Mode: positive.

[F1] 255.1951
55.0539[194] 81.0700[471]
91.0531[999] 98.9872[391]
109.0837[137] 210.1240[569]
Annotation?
Tentative composition C15H27O3+. Retention 2377 s.
Annotated peaks: 55.0539 C4H7+ | 81.0700 C6H9+ | 91.0531 C7H7+
Possible structures for C15H26O3 [M+H]+ (probability): CC1(CO)CC2C(CO)CCC3OC3(C)CCC21: 0.16 | Agripilol C, CC(CO)C1CCC(C)(O)C2CCC(CO)=CC12: 0.07 | CC(C)=CCCC(=CCCCC1OC(C)O1)CO: 0.07 | 3beta,13-Dihydroxyledol, CC1C(O)CC2C1C1C(CCC2(C)O)C1(C)CO: 0.04 | 1-(1,9-dioxaspiro[5.5]undecan-4-yl)-3-methylpentan-1-one, CCC(C)CC(=O)C1CCOC2(CCOCC2)C1: 0.03 | none of these: 0.63

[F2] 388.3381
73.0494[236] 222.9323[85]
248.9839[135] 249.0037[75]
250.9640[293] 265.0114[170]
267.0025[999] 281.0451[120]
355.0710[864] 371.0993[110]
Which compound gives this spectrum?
Likely siloxane background ion. Retention 2382 s.

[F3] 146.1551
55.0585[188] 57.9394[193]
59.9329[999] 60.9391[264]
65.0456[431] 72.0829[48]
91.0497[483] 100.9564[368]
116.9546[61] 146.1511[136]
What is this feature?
Tentative composition C8H20NO+. This scan alone may not settle the call. Much of the strong signal is not assigned to this ion. Retention 2385 s.

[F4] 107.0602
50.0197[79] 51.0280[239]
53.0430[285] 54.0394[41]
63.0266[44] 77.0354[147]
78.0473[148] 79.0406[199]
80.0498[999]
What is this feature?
Candidate ion formulas, none certain: C6H7N2+, score 0.86. Top candidate: [M+H]+ of C6H6N2. Precursor loses HCN to 80.0498. Fragments with one fitting formula: 80.0498 C5H6N+. Retention 2391 s.

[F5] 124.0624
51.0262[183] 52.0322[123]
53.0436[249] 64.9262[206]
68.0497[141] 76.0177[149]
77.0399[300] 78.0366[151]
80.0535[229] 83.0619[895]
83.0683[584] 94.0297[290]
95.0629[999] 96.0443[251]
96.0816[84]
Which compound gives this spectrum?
Fragments with one fitting formula: 94.0297 C5H4NO+, 68.0497 C4H6N+. Retention 2395 s.

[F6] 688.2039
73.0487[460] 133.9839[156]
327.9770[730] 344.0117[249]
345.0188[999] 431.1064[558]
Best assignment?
Candidate ion formulas, none certain: C29H38NO18+, score 0.12. Retention 2395 s.

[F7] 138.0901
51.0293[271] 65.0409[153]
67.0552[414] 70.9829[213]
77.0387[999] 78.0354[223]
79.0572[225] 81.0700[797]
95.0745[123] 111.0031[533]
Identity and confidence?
Fragments with one fitting formula: 81.0700 C6H9+, 77.0387 C6H5+. Retention 2396 s.

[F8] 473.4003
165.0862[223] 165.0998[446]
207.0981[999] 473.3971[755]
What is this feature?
Tentative composition C31H53O3+. Retention 2396 s.

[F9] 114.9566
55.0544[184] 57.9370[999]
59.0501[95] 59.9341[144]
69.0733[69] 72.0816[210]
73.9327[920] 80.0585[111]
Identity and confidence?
Unknown. Retention 2400 s.

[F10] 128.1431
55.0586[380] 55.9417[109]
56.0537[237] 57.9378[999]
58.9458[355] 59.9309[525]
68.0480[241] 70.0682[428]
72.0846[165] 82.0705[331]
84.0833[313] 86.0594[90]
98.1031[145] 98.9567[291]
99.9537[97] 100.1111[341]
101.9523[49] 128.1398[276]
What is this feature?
C8H18N+; most likely C8H17N as [M+H]+. No structure assigned. Much of the strong signal is not assigned to this ion. Retention 2400 s.

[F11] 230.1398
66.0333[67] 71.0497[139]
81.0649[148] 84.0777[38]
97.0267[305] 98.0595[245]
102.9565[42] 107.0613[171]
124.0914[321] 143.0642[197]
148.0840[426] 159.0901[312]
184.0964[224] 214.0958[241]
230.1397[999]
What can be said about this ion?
Fragments with one fitting formula: 71.0497 C4H7O+, 66.0333 C4H4N+. Retention 2401 s.

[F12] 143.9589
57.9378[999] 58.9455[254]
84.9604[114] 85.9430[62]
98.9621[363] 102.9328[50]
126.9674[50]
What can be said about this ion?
Likely inorganic or metal-containing ion. Retention 2404 s.

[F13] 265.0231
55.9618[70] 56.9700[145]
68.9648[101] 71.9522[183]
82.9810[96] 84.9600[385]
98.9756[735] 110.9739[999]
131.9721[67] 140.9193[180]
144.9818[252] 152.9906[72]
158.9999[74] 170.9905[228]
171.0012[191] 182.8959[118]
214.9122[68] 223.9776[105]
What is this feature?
Likely inorganic or metal-containing ion. Retention 2404 s.

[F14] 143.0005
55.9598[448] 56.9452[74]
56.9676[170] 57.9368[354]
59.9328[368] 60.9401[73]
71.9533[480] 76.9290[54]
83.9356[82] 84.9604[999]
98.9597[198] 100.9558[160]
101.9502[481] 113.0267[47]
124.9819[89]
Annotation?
Likely inorganic or metal-containing ion. Retention 2406 s.

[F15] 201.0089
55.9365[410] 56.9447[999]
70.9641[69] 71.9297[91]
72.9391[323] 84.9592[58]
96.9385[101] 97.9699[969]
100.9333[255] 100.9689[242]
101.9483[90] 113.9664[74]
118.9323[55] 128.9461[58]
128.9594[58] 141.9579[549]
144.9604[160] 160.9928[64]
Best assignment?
Likely inorganic or metal-containing ion. Retention 2415 s.

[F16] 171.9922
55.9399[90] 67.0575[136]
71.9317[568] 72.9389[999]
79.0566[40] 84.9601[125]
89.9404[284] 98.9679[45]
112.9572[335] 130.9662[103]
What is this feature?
Likely inorganic or metal-containing ion. Retention 2422 s.

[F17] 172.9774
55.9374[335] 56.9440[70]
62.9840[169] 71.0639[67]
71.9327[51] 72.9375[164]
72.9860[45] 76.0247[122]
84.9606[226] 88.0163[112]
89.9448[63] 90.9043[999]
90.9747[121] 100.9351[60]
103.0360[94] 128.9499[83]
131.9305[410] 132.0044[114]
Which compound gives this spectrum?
Likely inorganic or metal-containing ion. This scan alone may not settle the call. Retention 2423 s.

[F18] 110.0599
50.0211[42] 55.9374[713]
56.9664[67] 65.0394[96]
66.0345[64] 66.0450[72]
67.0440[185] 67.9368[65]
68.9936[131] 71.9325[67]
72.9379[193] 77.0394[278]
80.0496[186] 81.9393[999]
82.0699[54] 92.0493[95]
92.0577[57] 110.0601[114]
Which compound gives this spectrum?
Tentative composition C6H8NO+. The call may need more than this one scan. Much of the strong signal is not assigned to this ion. Retention 2426 s.

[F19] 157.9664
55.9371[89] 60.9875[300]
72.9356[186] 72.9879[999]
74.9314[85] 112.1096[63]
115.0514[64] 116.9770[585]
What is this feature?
Likely inorganic or metal-containing ion. Retention 2427 s.

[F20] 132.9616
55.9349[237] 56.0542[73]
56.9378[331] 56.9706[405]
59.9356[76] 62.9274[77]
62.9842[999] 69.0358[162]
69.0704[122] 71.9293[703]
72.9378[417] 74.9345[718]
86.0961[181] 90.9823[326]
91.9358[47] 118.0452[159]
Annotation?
No annotation. Retention 2429 s.

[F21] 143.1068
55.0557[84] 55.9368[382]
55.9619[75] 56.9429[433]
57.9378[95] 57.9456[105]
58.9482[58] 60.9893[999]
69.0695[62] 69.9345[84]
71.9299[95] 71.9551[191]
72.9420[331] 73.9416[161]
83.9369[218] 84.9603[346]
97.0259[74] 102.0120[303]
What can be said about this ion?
Tentative composition C8H15O2+. Much of the strong signal is not assigned to this ion. Retention 2429 s.

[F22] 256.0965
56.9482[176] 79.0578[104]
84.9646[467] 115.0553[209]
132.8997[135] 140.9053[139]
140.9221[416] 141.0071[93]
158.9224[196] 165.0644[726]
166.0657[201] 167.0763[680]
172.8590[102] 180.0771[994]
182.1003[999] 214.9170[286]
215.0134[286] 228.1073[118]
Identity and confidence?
Composition C15H14NO3+; not identified further. Much of the strong signal is not assigned to this ion. Retention 2430 s.

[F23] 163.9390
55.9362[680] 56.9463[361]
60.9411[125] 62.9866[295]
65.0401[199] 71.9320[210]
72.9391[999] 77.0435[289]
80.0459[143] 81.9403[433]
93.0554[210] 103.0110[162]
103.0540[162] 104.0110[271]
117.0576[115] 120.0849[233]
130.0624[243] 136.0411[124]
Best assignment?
Unknown. Retention 2431 s.

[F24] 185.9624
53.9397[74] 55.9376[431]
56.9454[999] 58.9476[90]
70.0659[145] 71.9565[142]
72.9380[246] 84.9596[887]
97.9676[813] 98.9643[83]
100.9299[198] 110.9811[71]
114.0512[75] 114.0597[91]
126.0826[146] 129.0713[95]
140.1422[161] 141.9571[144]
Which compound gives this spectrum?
Likely inorganic or metal-containing ion. Retention 2431 s.

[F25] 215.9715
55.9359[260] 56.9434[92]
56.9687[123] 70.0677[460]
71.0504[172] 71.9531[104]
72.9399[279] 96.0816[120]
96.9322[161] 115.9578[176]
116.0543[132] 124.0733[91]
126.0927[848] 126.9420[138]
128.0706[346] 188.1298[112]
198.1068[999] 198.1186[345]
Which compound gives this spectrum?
No annotation. Retention 2432 s.

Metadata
Source given for the study: vinegar
MS platform: Agilent 5977B,  TripleTOF5600
Sample: material: commercial vinegar
Dataset: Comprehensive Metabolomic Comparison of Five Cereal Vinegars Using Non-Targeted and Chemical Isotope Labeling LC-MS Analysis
Tags: GC-MS, LC-MS
Repository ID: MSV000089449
